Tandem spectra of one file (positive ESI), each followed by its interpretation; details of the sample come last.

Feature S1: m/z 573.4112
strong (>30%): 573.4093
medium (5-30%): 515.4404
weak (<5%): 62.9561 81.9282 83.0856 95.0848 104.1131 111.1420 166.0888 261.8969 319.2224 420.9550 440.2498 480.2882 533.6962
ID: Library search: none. Formula: undetermined. Small ions: 95.0848 C7H11+, 83.0856 C6H11+. Eluted at 697 s.

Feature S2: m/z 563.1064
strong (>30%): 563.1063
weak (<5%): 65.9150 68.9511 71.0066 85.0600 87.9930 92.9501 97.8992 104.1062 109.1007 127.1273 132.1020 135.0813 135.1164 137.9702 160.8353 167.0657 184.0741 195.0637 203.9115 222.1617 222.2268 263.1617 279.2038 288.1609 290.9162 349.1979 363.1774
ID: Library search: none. Formula: undetermined. Small ions: 135.1164 C10H15+, 132.1020 C6H14NO2+, 109.1007 C8H13+, 104.1062 C5H14NO+. Eluted at 541 s.

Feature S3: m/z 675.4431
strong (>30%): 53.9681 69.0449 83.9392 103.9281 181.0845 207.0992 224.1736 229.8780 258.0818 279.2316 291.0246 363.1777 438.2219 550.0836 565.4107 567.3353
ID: Tentative composition C37H64NaO9+. Another ion of the same compound would help confirm this. Eluted at 663 s.

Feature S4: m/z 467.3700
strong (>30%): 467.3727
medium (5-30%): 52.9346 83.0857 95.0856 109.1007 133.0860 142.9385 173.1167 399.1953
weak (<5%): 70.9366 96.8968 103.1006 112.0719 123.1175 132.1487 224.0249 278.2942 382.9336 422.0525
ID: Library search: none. Formula: undetermined. Small ions: 173.1167 C9H17O3+, 133.0860 C6H13O3+, 109.1007 C8H13+, 95.0856 C7H11+, 83.0857 C6H11+. Eluted at 709 s.

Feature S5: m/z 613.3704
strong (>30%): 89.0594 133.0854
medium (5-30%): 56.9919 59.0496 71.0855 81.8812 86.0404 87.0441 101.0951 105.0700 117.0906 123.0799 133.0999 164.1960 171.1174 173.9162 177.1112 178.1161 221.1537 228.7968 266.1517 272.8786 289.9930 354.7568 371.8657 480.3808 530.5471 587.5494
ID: Tentative composition C34H54NaO8+. Eluted at 639 s.

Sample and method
Source given for the study: environmental samples
MS platform: LTQ Orbitrap Elite
Study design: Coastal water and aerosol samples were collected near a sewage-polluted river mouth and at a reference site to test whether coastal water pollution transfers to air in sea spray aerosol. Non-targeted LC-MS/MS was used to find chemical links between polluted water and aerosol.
Sample: material: sea spray aerosol on filter
Dataset: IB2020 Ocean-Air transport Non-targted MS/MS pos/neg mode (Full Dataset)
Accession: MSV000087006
